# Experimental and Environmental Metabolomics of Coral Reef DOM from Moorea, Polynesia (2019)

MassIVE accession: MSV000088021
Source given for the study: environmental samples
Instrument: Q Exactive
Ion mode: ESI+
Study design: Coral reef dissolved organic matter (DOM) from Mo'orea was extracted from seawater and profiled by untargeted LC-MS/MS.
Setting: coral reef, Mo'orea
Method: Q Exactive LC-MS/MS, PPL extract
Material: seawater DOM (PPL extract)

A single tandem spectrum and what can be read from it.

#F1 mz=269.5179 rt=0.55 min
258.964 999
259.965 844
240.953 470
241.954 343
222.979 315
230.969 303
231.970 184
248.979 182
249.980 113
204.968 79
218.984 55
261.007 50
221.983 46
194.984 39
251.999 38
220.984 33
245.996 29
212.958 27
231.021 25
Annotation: Likely inorganic or metal-containing ion. Confidence 0.65.
